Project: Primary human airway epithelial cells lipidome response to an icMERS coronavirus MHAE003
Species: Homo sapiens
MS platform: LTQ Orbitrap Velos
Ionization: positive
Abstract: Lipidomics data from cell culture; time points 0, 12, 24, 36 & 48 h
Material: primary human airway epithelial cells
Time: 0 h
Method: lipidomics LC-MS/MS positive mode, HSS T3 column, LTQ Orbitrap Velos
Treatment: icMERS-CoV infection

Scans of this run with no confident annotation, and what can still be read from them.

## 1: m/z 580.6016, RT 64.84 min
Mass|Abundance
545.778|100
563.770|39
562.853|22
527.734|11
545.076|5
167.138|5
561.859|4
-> Tentative composition C38H78NO2+. Much of the strong signal is not assigned to this ion.

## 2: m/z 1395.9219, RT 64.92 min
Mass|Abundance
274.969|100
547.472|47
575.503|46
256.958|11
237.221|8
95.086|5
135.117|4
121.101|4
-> Ion C75H138NaO17P2+, likely [M+Na]+ of C75H138O17P2; structure open. Estimated probability 0.82.
Peak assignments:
m/z 95.086 C7H11+
m/z 121.101 C9H13+
m/z 135.117 C10H15+
m/z 237.221 C16H29O+
m/z 256.958 C3H8NaO8P2+

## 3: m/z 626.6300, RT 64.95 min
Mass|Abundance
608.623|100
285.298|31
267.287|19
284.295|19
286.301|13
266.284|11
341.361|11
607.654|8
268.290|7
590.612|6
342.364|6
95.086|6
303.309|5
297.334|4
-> Losses from the precursor: H2O to 608.623. Low-mass fragments fit 95.086 C7H11+.

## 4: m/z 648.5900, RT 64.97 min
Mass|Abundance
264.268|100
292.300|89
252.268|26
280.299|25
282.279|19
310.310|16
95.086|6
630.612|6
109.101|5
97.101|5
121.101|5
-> Likely the lipid Cer 41:3;O3 (C41H77NO4, [M+H]+). Estimated probability 0.76.
Peak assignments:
m/z 95.086 C7H11+
m/z 97.101 C7H13+
m/z 109.101 C8H13+
m/z 121.101 C9H13+
m/z 252.268 C17H34N+
m/z 264.268 C18H34N+
m/z 280.299 C19H38N+
m/z 282.279 C18H36NO+
m/z 292.300 C20H38N+
m/z 310.310 C20H40NO+

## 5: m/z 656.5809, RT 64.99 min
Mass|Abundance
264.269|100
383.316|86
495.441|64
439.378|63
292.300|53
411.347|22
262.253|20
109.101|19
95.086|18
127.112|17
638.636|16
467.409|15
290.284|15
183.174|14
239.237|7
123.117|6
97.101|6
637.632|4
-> Tentative composition C39H78NO6+. This spectrum alone may not be enough to confirm it. Estimated probability 0.66.
Peak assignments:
m/z 95.086 C7H11+
m/z 97.101 C7H13+
m/z 109.101 C8H13+
m/z 123.117 C9H15+
m/z 127.112 C8H15O+
m/z 183.174 C12H23O+
m/z 239.237 C16H31O+
m/z 262.253 C18H32N+
m/z 264.269 C18H34N+
m/z 290.284 C20H36N+
m/z 292.300 C20H38N+
m/z 383.316 C23H43O4+
m/z 411.347 C25H47O4+
m/z 439.378 C27H51O4+
m/z 467.409 C29H55O4+
m/z 495.441 C31H59O4+

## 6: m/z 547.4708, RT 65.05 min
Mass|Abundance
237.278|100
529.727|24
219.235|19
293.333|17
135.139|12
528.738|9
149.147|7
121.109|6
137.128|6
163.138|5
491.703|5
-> The ion is C35H63O4+. A better scan would help confirm this.

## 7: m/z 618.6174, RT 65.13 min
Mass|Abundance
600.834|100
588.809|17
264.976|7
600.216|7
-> The ion is C41H80NO2+. A better scan would help confirm this. Much of the strong signal is not assigned to this ion.

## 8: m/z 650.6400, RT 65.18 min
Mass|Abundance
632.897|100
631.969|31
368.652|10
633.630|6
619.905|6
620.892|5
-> The ion is C42H84NO3+. A better scan would help confirm this. Much of the strong signal is not assigned to this ion.

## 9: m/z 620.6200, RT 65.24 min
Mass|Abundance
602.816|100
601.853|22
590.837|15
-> Likely inorganic or metal-containing ion. Estimated probability 0.80.

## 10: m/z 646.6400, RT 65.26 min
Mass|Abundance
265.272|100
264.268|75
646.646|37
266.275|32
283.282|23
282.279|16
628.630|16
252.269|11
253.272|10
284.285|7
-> Tentative composition C43H82NO2+. The selected precursor is its M+2 isotope peak.

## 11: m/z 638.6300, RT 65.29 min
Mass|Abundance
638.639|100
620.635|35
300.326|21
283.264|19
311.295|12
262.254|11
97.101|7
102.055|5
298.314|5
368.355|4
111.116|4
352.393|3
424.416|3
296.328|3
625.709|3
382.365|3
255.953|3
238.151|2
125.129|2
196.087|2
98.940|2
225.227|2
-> Low-mass fragments fit 111.116 C8H15+, 102.055 C4H8NO2+, 97.101 C7H13+.

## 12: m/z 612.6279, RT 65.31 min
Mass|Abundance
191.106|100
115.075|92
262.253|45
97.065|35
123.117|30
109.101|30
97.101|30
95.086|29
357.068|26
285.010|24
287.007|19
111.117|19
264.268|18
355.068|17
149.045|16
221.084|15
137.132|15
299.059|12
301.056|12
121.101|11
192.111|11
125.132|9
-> Low-mass fragments fit 125.132 C9H17+, 123.117 C9H15+, 121.101 C9H13+, 111.117 C8H15+, 109.101 C8H13+, 97.101 C7H13+, 95.086 C7H11+. Tentative formulas, best first: C39H82NO3+ (score 0.28, explains 75%).

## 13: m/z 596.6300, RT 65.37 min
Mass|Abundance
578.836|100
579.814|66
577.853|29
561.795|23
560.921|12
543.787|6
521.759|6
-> Likely inorganic or metal-containing ion. A better scan would help confirm this. Estimated probability 0.78.

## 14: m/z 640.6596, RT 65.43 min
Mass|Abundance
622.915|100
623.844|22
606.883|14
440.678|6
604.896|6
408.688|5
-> Tentative composition C41H86NO3+. A better scan would help confirm this. Much of the strong signal is not assigned to this ion.

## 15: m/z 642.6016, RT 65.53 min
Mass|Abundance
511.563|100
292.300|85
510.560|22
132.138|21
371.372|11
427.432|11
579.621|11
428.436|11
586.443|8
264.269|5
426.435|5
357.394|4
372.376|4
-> Tentative composition C39H80NO5+.

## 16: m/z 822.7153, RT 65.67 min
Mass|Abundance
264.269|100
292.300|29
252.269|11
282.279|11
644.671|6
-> A weak lead: HexCer 44:1;O2, C50H97NO8, [M+H-H2O]+. Estimated probability 0.51.
Peak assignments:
m/z 252.269 C17H34N+
m/z 264.269 C18H34N+
m/z 282.279 C18H36NO+
m/z 292.300 C20H38N+
m/z 644.671 C44H86NO+

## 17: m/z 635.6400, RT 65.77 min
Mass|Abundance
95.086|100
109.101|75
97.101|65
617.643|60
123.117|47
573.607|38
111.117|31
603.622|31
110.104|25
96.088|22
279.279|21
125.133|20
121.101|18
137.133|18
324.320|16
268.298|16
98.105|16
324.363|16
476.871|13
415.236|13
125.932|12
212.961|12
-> Low-mass fragments fit 137.133 C10H17+, 125.133 C9H17+, 123.117 C9H15+, 111.117 C8H15+, 109.101 C8H13+, 97.101 C7H13+, 95.086 C7H11+.

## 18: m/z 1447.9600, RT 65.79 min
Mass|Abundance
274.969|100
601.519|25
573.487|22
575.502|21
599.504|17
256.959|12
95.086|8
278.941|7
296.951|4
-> Tentative composition C79H142NaO17P2+. Estimated probability 0.66.
Peak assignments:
m/z 95.086 C7H11+
m/z 256.959 C3H8NaO8P2+
m/z 278.941 C5H6NaO8P2+

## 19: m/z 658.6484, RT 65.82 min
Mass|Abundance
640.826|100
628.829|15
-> The ion is C44H84NO2+. A better scan would help confirm this. Much of the strong signal is not assigned to this ion.

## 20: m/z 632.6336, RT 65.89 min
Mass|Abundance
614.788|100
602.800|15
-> The ion is C42H82NO2+. A better scan would help confirm this. Much of the strong signal is not assigned to this ion.

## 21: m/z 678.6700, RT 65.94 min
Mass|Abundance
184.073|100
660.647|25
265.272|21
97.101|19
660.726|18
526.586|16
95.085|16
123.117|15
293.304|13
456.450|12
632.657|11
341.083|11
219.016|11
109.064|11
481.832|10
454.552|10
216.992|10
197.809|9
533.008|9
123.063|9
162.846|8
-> Low-mass fragments fit 123.117 C9H15+, 97.101 C7H13+.

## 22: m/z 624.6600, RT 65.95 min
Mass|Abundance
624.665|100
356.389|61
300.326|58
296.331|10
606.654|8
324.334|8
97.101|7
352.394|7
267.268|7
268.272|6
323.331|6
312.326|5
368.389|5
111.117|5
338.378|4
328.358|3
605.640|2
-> Losses from the precursor: H2O to 606.654. Low-mass fragments fit 111.117 C8H15+, 97.101 C7H13+. Tentative formulas, best first: C41H86NO2+ (score 0.27, explains 85%).
